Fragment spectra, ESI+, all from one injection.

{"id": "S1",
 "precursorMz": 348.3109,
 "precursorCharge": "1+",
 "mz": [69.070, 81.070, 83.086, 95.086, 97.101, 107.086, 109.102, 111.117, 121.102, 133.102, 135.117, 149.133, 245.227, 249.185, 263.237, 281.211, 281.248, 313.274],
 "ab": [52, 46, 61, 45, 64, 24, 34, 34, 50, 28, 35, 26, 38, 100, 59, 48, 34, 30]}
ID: Likely formula C19H38O4 ([M+NH4]+, ion C19H42NO4+). Class: Fatty Acyls. Elutes at 5.1 min.
Possible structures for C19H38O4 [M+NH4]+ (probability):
- 9-hydroxy-10-methoxyoctadecanoic acid, CCCCCCCCC(OC)C(O)CCCCCCCC(=O)O 0.23
- methyl 9,18-dihydroxyoctadecanoate, COC(=O)CCCCCCCC(O)CCCCCCCCCO 0.08
- 10-hydroxy-9-methoxyoctadecanoic acid, CCCCCCCCC(O)C(CCCCCCCC(=O)O)OC 0.07
- methyl 10,18-dihydroxyoctadecanoate, COC(=O)CCCCCCCCC(O)CCCCCCCCO 0.04
- other 0.58
Peaks:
- 313.274 = C19H37O3+ (loss of H2O + NH3)
- 281.248 = C18H33O2+ (loss of CH9NO2)
- 263.237 = C18H31O+ (loss of CH11NO3)
- 245.227 = C18H29+
- 149.133 = C11H17+
- 135.117 = C10H15+
- 133.102 = C10H13+
- 121.102 = C9H13+
- 111.117 = C8H15+
- 109.102 = C8H13+
- 107.086 = C8H11+
- 97.101 = C7H13+
- 95.086 = C7H11+
- 83.086 = C6H11+
- 81.070 = C6H9+
- 69.070 = C5H9+

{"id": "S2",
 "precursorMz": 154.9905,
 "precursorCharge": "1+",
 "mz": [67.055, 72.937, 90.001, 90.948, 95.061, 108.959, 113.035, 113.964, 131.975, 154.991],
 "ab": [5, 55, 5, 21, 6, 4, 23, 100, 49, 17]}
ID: Reads as iron adduct ion (FeC4H7N2O+). Elutes at 4.8 min.

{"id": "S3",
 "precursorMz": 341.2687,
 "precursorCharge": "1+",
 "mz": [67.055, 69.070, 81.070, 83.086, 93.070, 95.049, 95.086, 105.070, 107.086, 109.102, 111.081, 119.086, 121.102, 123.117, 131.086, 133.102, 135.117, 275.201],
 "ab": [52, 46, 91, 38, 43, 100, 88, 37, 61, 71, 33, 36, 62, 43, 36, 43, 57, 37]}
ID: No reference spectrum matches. No formula scored well. Small ions: 135.117 C10H15+, 133.102 C10H13+, 131.086 C10H11+, 123.117 C9H15+, 121.102 C9H13+, 119.086 C9H11+, 111.081 C7H11O+, 109.102 C8H13+, 107.086 C8H11+, 105.070 C8H9+, 95.086 C7H11+, 95.049 C6H7O+, 93.070 C7H9+, 83.086 C6H11+, 81.070 C6H9+, 69.070 C5H9+, 67.055 C5H7+. Elutes at 4.8 min.

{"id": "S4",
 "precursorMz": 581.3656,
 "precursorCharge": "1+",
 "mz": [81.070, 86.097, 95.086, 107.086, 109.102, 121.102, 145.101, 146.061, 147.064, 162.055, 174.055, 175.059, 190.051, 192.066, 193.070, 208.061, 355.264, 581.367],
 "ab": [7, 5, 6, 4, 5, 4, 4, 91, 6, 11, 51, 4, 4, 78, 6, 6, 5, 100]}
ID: Composition C30H54NaO9+; not identified further. This ion alone may not settle the call. Some main peaks are unassigned, so the spectrum may be mixed. Elutes at 4.9 min.

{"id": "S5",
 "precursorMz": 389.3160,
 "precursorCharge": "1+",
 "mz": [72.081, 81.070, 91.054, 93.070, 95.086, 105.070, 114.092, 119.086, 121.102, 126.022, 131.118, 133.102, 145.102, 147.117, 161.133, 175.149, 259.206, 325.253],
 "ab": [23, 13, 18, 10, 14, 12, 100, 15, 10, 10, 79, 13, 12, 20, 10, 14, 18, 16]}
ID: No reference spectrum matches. Ranked ion formulas (unconfirmed): C24H41N2O2+, score 0.52. If right, neutral C24H40N2O2, [M+H]+. Under C24H41N2O2+: main product ions: 325.253 C23H33O+, 259.206 C18H27O+, 175.149 C13H19+, 161.133 C12H17+, 147.117 C11H15+, 145.102 C11H13+, 133.102 C10H13+, 131.118 C6H15N2O+, 121.102 C9H13+, 119.086 C9H11+, 114.092 C6H12NO+, 105.070 C8H9+, 95.086 C7H11+, 93.070 C7H9+, 91.054 C7H7+, 81.070 C6H9+, 72.081 C4H10N+. Elutes at 4.8 min.

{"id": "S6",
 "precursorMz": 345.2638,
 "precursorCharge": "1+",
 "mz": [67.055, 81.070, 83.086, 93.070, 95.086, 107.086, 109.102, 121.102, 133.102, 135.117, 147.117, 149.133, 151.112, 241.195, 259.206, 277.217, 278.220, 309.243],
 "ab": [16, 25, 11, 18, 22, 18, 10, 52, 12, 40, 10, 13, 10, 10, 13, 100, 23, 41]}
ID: A weak lead: FA 18:1;O3 methyl ester, C19H36O5, [M+H]+. Elutes at 5.0 min.
Peaks:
- 309.243 = C19H33O3+ (loss of 2 H2O)
- 277.217 = C18H29O2+ (loss of CH8O3)
- 259.206 = C18H27O+ (loss of CH10O4)
- 241.195 = C18H25+
- 151.112 = C10H15O+
- 149.133 = C11H17+
- 147.117 = C11H15+
- 135.117 = C10H15+
- 133.102 = C10H13+
- 121.102 = C9H13+
- 109.102 = C8H13+
- 107.086 = C8H11+
- 95.086 = C7H11+
- 93.070 = C7H9+
- 83.086 = C6H11+
- 81.070 = C6H9+
- 67.055 = C5H7+

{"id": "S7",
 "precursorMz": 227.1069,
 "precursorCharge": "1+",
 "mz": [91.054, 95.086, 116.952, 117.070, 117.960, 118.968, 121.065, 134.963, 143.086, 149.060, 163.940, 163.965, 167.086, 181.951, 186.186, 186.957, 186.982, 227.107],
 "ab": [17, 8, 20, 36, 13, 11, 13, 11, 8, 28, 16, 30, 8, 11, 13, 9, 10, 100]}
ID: [M+H]+ of C15H14O2; best candidate, uncertain: Pinosylvin methyl ether, COc1cc(O)cc(C=Cc2ccccc2)c1. Elutes at 4.8 min.

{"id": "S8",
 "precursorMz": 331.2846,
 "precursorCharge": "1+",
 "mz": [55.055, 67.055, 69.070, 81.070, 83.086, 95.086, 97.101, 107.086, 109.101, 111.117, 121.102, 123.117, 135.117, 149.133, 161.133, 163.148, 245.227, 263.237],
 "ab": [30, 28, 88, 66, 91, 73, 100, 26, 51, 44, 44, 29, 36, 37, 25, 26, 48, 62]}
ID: Tentatively methyl 10,18-dihydroxyoctadecanoate, COC(=O)CCCCCCCCC(O)CCCCCCCCO or a related isomer (C19H38O4, [M+H]+). Class: Fatty Acyls. Elutes at 5.1 min.
Possible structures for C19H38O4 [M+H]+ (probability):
- methyl 9,18-dihydroxyoctadecanoate, COC(=O)CCCCCCCC(O)CCCCCCCCCO 0.18
- methyl 10,18-dihydroxyoctadecanoate, COC(=O)CCCCCCCCC(O)CCCCCCCCO 0.16
- methyl 9,10-dihydroxyoctadecanoate, CCCCCCCCC(O)C(O)CCCCCCCC(=O)OC 0.04
- other 0.62
Peaks:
- 263.237 = C18H31O+ (loss of CH8O3)
- 245.227 = C18H29+ (loss of CH10O4)
- 163.148 = C12H19+
- 161.133 = C12H17+
- 149.133 = C11H17+
- 135.117 = C10H15+
- 123.117 = C9H15+
- 121.102 = C9H13+
- 111.117 = C8H15+
- 109.101 = C8H13+
- 107.086 = C8H11+
- 97.101 = C7H13+
- 95.086 = C7H11+
- 83.086 = C6H11+
- 81.070 = C6H9+
- 69.070 = C5H9+
- 67.055 = C5H7+
- 55.055 = C4H7+

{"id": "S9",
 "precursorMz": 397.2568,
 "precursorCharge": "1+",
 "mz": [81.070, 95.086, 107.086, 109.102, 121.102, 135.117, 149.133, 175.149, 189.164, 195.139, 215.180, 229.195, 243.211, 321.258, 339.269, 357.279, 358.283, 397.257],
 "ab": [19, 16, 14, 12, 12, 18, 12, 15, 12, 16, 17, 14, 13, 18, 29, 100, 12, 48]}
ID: Likely formula C20H38O6 ([M+Na]+, ion C20H38NaO6+). This ion alone may not settle the call. Elutes at 4.9 min.
Peaks:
- 397.257 = C20H38NaO6+ precursor
- 243.211 = C18H27+
- 229.195 = C17H25+
- 215.180 = C16H23+
- 195.139 = C12H19O2+
- 189.164 = C14H21+
- 175.149 = C13H19+
- 149.133 = C11H17+
- 135.117 = C10H15+
- 121.102 = C9H13+
- 109.102 = C8H13+
- 107.086 = C8H11+
- 95.086 = C7H11+
- 81.070 = C6H9+

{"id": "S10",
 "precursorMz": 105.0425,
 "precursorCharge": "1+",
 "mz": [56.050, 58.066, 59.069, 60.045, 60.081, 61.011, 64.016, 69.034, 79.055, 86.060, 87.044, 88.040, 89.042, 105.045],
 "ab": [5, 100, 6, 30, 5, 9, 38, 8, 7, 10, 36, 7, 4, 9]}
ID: Composition C4H6N2Na+; not identified further. This ion alone may not settle the call. Some main peaks are unassigned, so the spectrum may be mixed. Elutes at 4.9 min.

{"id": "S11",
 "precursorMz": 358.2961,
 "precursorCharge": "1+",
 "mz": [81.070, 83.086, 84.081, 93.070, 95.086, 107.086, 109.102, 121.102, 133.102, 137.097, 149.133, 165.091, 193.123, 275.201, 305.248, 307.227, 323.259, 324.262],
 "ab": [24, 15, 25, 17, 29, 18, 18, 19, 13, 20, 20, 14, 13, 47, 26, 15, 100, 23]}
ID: Best ion formula, uncertain: C20H40NO4+. Elutes at 4.8 min.
Peaks:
- 323.259 = C20H35O3+ (loss of H2O + NH3)
- 305.248 = C20H33O2+ (loss of 2 H2O + NH3)
- 193.123 = C12H17O2+
- 165.091 = C10H13O2+
- 149.133 = C11H17+
- 137.097 = C9H13O+
- 133.102 = C10H13+
- 121.102 = C9H13+
- 109.102 = C8H13+
- 107.086 = C8H11+
- 95.086 = C7H11+
- 93.070 = C7H9+
- 83.086 = C6H11+
- 81.070 = C6H9+

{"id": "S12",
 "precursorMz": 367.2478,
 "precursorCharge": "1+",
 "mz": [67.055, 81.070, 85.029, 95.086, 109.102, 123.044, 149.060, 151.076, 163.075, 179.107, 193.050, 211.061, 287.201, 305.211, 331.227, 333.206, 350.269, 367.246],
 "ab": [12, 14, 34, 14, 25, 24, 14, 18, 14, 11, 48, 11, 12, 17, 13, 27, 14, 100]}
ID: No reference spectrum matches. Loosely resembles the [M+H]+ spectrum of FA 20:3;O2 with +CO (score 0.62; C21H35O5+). Ranked ion formulas (unconfirmed): C21H35O5+, score 0.83. Under C21H35O5+: fragments: 333.206 C20H29O4+, 331.227 C21H31O3+, 305.211 C19H29O3+, 287.201 C19H27O2+, 211.061 C10H11O5+, 193.050 C10H9O4+, 179.107 C11H15O2+, 163.075 C10H11O2+, 151.076 C9H11O2+, 149.060 C9H9O2+, 123.044 C7H7O2+, 109.102 C8H13+, 95.086 C7H11+, 85.029 C4H5O2+, 81.070 C6H9+, 67.055 C5H7+. Neutral losses: 2 H2O to 331.227. Elutes at 4.7 min.

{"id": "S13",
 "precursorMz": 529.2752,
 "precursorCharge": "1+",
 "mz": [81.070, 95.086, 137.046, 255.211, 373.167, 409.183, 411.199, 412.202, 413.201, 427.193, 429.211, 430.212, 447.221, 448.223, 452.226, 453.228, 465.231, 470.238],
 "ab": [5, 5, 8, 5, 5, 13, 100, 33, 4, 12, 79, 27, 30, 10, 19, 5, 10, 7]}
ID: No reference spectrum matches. No formula scored well. Small ions: 137.046 C5H5N4O+, 95.086 C7H11+. Elutes at 4.9 min.

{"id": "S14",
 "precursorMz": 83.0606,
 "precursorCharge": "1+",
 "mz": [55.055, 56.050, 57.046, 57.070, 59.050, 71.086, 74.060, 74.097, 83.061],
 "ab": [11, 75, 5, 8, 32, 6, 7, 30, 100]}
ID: [M+H]+ of C4H6N2; best candidate, uncertain: Fomepizole, Cc1cn[nH]c1. Elutes at 4.9 min.

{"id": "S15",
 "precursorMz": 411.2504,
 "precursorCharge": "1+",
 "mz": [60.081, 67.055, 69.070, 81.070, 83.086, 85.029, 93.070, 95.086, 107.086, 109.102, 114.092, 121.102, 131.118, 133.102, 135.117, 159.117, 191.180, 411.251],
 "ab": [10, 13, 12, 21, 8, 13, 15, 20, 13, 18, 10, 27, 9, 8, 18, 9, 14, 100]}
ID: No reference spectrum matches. Ranked ion formulas (unconfirmed): C21H35N2O6+, score 0.17. Small ions: 159.117 C12H15+, 135.117 C10H15+, 133.102 C10H13+, 131.118 C6H15N2O+, 121.102 C9H13+, 114.092 C6H12NO+, 109.102 C8H13+, 107.086 C8H11+, 95.086 C7H11+, 93.070 C7H9+, 85.029 C4H5O2+, 83.086 C6H11+, 81.070 C6H9+, 69.070 C5H9+, 67.055 C5H7+, 60.081 C3H10N+. Elutes at 4.8 min.

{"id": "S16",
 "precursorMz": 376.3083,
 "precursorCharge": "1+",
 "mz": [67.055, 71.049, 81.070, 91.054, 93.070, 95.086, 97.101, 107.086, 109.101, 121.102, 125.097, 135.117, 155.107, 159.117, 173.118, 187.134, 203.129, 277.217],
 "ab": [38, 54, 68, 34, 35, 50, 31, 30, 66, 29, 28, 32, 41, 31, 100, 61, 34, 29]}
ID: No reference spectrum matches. No formula scored well. Small ions: 173.118 C9H17O3+, 159.117 C12H15+, 155.107 C9H15O2+, 135.117 C10H15+, 125.097 C8H13O+, 121.102 C9H13+, 109.101 C8H13+, 107.086 C8H11+, 97.101 C7H13+, 95.086 C7H11+, 93.070 C7H9+, 91.054 C7H7+, 81.070 C6H9+, 71.049 C4H7O+, 67.055 C5H7+. Elutes at 5.0 min.

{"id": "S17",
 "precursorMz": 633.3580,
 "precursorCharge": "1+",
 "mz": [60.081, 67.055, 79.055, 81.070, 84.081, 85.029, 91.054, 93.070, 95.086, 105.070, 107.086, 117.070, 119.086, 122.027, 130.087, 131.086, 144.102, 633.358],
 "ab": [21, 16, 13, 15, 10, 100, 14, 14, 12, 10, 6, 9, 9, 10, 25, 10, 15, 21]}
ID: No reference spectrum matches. Ranked ion formulas (unconfirmed): C34H53N2O7S+, score 0.37. Small ions: 144.102 C7H14NO2+, 131.086 C10H11+, 130.087 C6H12NO2+, 119.086 C9H11+, 117.070 C9H9+, 107.086 C8H11+, 105.070 C8H9+, 95.086 C7H11+, 93.070 C7H9+, 91.054 C7H7+, 85.029 C4H5O2+, 84.081 C5H10N+, 81.070 C6H9+, 79.055 C6H7+, 67.055 C5H7+, 60.081 C3H10N+. Elutes at 4.9 min.

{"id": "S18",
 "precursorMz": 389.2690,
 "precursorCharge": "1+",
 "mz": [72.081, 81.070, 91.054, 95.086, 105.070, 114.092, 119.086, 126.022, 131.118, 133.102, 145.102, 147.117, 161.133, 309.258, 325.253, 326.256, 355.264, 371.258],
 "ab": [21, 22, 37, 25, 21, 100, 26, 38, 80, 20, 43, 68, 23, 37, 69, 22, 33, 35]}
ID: Likely formula C24H36O4 ([M+H]+, ion C24H37O4+). Class: Steroids and steroid derivatives. Elutes at 4.8 min.
Possible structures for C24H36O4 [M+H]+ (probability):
- 3,12-Diketocholanic acid, CC(CCC(=O)O)C1CCC2C3CCC4CC(=O)CCC4(C)C3CC(=O)C12C 0.43
- 3,6-Diketocholanic acid, CC(CCC(=O)O)C1CCC2C3CC(=O)C4CC(=O)CCC4(C)C3CCC12C 0.03
- 3beta-Hydroxy-19-oxochol-5-en-24-oic Acid, CC(CCC(=O)O)C1CCC2C3CC=C4CC(O)CCC4(C=O)C3CCC12C 0.03
- other 0.51
Peaks:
- 371.258 = C24H35O3+ (loss of H2O)
- 325.253 = C23H33O+ (loss of CH2O2 + H2O)
- 309.258 = C23H33+ (loss of CH4O4)
- 161.133 = C12H17+
- 147.117 = C11H15+
- 145.102 = C11H13+
- 133.102 = C10H13+
- 119.086 = C9H11+
- 105.070 = C8H9+
- 95.086 = C7H11+
- 91.054 = C7H7+
- 81.070 = C6H9+

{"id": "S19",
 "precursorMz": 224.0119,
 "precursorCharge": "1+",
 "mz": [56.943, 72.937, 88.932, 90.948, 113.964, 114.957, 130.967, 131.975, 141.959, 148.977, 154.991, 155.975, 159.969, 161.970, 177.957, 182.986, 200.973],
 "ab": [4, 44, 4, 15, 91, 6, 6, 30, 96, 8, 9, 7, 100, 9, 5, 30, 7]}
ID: Reads as inorganic or metal-containing ion. Elutes at 4.8 min.

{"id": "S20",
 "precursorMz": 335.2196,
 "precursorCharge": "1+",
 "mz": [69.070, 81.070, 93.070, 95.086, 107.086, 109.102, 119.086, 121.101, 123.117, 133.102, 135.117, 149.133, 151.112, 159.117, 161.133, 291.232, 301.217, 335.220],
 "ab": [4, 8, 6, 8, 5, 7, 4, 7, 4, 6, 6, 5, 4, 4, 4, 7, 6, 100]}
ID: Likely formula C18H32O4 ([M+Na]+, ion C18H32NaO4+). A better scan would help confirm this. Elutes at 4.9 min.
Peaks:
- 335.220 = C18H32NaO4+ precursor
- 161.133 = C12H17+
- 159.117 = C12H15+
- 151.112 = C10H15O+
- 149.133 = C11H17+
- 135.117 = C10H15+
- 133.102 = C10H13+
- 123.117 = C9H15+
- 121.101 = C9H13+
- 119.086 = C9H11+
- 109.102 = C8H13+
- 107.086 = C8H11+
- 95.086 = C7H11+
- 93.070 = C7H9+
- 81.070 = C6H9+
- 69.070 = C5H9+

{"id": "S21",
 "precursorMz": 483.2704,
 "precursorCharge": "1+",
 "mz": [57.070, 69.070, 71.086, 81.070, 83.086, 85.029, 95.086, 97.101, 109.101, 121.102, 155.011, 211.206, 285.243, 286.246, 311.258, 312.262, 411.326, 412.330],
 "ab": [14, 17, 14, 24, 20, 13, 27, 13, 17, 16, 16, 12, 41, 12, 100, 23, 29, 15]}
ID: Likely formula C22H43O9P ([M+H]+, ion C22H44O9P+). Class: Glycerophospholipids. Elutes at 5.1 min.
Peaks:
- 311.258 = C19H35O3+
- 285.243 = C17H33O3+
- 211.206 = C14H27O+
- 155.011 = C3H8O5P+
- 121.102 = C9H13+
- 109.101 = C8H13+
- 97.101 = C7H13+
- 95.086 = C7H11+
- 85.029 = C4H5O2+
- 83.086 = C6H11+
- 81.070 = C6H9+
- 71.086 = C5H11+
- 69.070 = C5H9+
- 57.070 = C4H9+

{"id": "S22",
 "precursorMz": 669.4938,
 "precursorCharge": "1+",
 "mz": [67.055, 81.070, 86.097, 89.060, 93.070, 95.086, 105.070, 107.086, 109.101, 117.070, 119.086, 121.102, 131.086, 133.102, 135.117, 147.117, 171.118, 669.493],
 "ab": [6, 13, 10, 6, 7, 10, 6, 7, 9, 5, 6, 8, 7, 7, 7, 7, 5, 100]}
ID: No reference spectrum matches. No formula scored well. Small ions: 171.118 C13H15+, 147.117 C11H15+, 135.117 C10H15+, 133.102 C10H13+, 131.086 C10H11+, 121.102 C9H13+, 119.086 C9H11+, 117.070 C9H9+, 109.101 C8H13+, 107.086 C8H11+, 105.070 C8H9+, 95.086 C7H11+, 93.070 C7H9+, 89.060 C4H9O2+, 86.097 C5H12N+, 81.070 C6H9+, 67.055 C5H7+. Elutes at 4.9 min.

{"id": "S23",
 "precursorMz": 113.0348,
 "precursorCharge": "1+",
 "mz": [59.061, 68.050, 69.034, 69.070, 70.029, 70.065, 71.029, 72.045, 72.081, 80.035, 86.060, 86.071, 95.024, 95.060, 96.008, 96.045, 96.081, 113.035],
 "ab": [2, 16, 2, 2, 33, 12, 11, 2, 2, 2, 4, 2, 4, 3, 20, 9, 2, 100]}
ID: [M+H]+ of C4H4N2O2; best candidate, uncertain: Uracil, O=c1cc[nH]c(=O)[nH]1. Elutes at 5.0 min.
Possible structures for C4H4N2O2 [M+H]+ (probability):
- Uracil, O=c1cc[nH]c(=O)[nH]1 0.54
- other 0.46
Peaks:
- 113.035 = C4H5N2O2+ precursor
- 96.008 = C4H2NO2+ (loss of NH3)
- 95.024 = C4H3N2O+ (loss of H2O)
- 70.029 = C3H4NO+ (loss of HNCO)

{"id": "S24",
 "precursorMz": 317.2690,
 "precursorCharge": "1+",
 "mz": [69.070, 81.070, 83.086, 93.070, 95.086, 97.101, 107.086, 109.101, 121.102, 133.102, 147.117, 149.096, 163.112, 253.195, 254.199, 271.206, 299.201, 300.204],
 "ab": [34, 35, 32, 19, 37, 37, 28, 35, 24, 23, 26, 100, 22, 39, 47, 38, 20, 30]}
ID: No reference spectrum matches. No formula scored well. Small ions: 109.101 C8H13+, 107.086 C8H11+, 97.101 C7H13+, 95.086 C7H11+, 93.070 C7H9+, 83.086 C6H11+, 81.070 C6H9+, 69.070 C5H9+. Elutes at 5.0 min.

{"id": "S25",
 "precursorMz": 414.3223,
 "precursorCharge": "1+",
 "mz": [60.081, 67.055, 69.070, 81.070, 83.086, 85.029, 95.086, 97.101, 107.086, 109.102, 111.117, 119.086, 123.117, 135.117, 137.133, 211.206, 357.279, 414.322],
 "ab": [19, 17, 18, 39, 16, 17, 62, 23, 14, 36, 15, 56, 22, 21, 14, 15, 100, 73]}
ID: Composition C23H44NO5+; not identified further. Elutes at 4.9 min.
Peaks:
- 414.322 = C23H44NO5+ precursor
- 211.206 = C14H27O+
- 137.133 = C10H17+
- 135.117 = C10H15+
- 123.117 = C9H15+
- 119.086 = C9H11+
- 111.117 = C8H15+
- 109.102 = C8H13+
- 107.086 = C8H11+
- 97.101 = C7H13+
- 95.086 = C7H11+
- 85.029 = C4H5O2+
- 83.086 = C6H11+
- 81.070 = C6H9+
- 69.070 = C5H9+
- 67.055 = C5H7+
- 60.081 = C3H10N+

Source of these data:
Organism or sample type: Mus musculus
MS platform: Q Exactive
Preparation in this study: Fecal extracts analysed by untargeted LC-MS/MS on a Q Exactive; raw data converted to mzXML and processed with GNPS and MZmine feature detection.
Material: feces
Title: ApoE hypoxia additional mice for 3D mouse manuscript
Repository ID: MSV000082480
